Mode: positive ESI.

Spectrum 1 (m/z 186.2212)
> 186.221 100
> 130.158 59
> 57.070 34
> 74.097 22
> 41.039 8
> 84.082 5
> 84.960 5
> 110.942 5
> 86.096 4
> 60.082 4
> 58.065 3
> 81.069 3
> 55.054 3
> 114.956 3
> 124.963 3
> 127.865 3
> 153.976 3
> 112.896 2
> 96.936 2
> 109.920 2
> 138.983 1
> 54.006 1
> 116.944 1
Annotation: Tentative composition C12H28N+. The call may need more than this one scan.
Peak formulas, by exact mass: 41.039 C3H5+; 55.054 C4H7+; 57.070 C4H9+; 58.065 C3H8N+; 74.097 C4H12N+; 86.096 C5H12N+; 130.158 C8H20N+ loss of C4H8; 186.221 precursor

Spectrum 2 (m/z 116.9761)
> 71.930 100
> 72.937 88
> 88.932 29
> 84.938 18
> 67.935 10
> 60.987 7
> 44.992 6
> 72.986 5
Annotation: Likely inorganic or metal-containing ion.

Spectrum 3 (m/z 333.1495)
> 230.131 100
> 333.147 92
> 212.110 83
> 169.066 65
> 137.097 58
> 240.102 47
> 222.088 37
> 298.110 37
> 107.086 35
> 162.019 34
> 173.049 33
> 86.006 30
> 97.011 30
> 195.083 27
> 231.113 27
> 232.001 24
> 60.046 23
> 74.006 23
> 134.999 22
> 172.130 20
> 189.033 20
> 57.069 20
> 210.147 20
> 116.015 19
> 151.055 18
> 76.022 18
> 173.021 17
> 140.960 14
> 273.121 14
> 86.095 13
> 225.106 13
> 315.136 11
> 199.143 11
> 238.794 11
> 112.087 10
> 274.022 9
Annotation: Low-mass fragments fit 107.086 C8H11+, 57.069 C4H9+. No formula scored well. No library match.

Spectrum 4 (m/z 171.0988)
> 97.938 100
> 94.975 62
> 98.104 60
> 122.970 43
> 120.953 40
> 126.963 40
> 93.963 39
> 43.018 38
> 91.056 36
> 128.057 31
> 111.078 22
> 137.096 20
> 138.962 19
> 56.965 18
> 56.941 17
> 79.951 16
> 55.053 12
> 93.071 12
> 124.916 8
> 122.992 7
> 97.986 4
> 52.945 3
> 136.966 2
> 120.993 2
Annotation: Neutral losses: C2H4O2 to 111.078. No formula scored well. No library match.

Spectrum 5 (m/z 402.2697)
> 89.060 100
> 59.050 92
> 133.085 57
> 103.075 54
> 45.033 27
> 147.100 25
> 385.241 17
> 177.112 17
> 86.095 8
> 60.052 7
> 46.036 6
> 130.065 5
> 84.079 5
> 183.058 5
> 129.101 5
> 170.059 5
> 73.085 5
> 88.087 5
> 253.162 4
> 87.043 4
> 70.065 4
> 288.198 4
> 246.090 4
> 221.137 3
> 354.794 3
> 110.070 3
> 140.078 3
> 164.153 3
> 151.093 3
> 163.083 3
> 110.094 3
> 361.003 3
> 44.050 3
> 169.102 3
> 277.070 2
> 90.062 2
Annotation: [M+NH4]+ of C17H36O9; best candidate, uncertain: COCCOCCOCCOCCOCCOCCOCCOCCO. Class: Organooxygen compounds.
Peak formulas, by exact mass: 45.033 C2H5O+; 59.050 C3H7O+; 87.043 C4H7O2+; 89.060 C4H9O2+; 103.075 C5H11O2+; 147.100 C7H15O3+; 177.112 C8H17O4+; 385.241 C17H37O9+ loss of NH3
Candidates for C17H36O9 [M+NH4]+, with the chance of each: COCCOCCOCCOCCOCCOCCOCCOCCO: 68%; other: 32%

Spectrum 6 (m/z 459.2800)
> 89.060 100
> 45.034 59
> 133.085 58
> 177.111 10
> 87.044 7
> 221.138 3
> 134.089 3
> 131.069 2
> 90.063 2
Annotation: Likely decaethylene glycol, OCCOCCOCCOCCOCCOCCOCCOCCOCCOCCO (C20H42O11, [M+H]+). Class: Organooxygen compounds.
Peak formulas, by exact mass: 45.034 C2H5O+; 87.044 C4H7O2+; 89.060 C4H9O2+ from *CCOCCO; 133.085 C6H13O3+ from *CCOCCOCCO; 177.111 C8H17O4+ from *CCOCCOCCOCCO
Candidates for C20H42O11 [M+H]+, with the chance of each: decaethylene glycol, OCCOCCOCCOCCOCCOCCOCCOCCOCCOCCO: 88%; other: 12%

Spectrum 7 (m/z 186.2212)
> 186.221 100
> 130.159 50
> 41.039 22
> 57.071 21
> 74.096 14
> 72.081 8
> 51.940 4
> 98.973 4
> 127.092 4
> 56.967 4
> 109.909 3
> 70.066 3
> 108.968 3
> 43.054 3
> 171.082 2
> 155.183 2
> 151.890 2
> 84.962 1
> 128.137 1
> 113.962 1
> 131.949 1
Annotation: Tentative composition C12H28N+. The call may need more than this one scan.
Peak formulas, by exact mass: 41.039 C3H5+; 43.054 C3H7+; 72.081 C4H10N+; 74.096 C4H12N+; 130.159 C8H20N+ loss of C4H8; 186.221 precursor

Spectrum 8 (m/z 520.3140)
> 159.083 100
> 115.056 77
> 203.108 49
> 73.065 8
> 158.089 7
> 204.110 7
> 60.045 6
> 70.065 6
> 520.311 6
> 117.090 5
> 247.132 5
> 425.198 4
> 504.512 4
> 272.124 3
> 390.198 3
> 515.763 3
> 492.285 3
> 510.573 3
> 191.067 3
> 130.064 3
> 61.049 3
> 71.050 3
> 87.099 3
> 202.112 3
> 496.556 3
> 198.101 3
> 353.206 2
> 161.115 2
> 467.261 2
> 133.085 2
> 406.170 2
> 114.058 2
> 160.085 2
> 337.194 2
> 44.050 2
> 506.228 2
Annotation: Low-mass fragments fit 117.090 C6H13O2+, 73.065 C4H9O+, 70.065 C4H8N+. No formula scored well. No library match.

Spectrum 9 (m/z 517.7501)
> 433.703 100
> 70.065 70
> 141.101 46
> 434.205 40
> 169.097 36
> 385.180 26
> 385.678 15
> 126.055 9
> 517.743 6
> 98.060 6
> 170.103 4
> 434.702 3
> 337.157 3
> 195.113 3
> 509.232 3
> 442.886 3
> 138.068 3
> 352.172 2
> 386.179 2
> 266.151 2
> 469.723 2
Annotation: Low-mass fragments fit 126.055 C6H8NO2+, 98.060 C5H8NO+, 70.065 C4H8N+. No formula scored well. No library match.

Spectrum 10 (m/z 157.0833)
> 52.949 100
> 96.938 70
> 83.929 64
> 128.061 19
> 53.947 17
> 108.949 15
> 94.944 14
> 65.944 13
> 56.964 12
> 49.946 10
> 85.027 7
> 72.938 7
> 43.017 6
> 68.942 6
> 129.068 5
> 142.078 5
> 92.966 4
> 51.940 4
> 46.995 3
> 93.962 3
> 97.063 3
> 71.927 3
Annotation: Likely inorganic or metal-containing ion.

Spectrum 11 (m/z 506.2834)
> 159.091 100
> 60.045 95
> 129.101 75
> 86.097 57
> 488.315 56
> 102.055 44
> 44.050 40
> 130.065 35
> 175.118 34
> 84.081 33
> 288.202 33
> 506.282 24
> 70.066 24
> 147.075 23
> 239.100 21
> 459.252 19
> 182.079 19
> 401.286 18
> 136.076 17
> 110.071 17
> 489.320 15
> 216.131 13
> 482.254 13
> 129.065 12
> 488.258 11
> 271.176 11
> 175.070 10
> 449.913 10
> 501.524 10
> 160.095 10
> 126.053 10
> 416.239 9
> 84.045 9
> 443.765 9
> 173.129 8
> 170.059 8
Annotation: Low-mass fragments fit 136.076 C8H10NO+, 130.065 C9H8N+, 129.065 C5H9N2O2+, 110.071 C5H8N3+, 102.055 C4H8NO2+, 86.097 C5H12N+, 84.081 C5H10N+, 84.045 C4H6NO+, 60.045 C2H6NO+. No formula scored well. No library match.

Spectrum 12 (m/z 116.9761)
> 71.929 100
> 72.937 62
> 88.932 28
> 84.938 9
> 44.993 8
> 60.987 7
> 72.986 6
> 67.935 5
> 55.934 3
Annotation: Likely inorganic or metal-containing ion.

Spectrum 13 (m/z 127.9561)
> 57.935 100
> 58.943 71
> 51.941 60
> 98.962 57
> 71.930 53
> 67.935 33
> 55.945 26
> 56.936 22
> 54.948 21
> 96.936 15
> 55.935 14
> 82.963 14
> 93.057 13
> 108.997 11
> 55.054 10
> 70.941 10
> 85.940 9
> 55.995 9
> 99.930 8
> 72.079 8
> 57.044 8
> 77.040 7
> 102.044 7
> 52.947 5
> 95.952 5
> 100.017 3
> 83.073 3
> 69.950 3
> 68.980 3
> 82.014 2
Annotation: Likely inorganic or metal-containing ion.

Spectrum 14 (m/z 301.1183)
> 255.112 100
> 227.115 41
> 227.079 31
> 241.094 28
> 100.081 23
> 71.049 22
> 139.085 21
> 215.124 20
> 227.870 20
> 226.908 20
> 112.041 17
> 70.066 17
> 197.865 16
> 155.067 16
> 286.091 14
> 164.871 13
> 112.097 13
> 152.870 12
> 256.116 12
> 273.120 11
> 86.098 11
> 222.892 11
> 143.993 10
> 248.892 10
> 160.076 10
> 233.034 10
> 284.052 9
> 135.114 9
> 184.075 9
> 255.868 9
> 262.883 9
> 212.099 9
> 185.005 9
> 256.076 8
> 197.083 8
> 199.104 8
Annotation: The ion is C16H17N2O4+. Some main peaks are unassigned, so the spectrum may be mixed.

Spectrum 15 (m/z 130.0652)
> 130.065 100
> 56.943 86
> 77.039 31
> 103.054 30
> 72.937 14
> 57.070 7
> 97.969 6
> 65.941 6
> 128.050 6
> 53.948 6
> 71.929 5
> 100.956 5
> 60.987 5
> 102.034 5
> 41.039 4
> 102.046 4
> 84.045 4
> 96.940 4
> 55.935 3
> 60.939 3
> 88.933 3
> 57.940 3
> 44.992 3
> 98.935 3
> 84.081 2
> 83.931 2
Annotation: The ion is C9H8N+.

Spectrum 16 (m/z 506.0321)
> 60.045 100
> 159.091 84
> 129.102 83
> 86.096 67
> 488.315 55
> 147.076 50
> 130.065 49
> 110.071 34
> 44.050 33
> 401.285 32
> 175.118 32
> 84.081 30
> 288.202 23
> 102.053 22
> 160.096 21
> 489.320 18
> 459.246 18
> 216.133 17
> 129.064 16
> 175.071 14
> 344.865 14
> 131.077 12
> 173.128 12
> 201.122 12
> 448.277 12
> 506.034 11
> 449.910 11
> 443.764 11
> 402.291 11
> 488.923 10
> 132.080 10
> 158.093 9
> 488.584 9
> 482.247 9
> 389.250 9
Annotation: Low-mass fragments fit 173.128 C8H17N2O2+, 159.091 C10H11N2+, 147.076 C5H11N2O3+, 132.080 C9H10N+, 130.065 C9H8N+, 129.102 C6H13N2O+, 86.096 C5H12N+, 84.081 C5H10N+, 60.045 C2H6NO+. No formula scored well. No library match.

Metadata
Source: Homo sapiens
Acquired on: 6545 Q-TOF LC/MS
Study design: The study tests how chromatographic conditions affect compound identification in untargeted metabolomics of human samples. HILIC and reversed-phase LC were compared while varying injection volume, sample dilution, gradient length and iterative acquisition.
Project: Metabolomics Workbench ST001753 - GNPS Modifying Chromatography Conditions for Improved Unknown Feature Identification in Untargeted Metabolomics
Keywords: GNPS
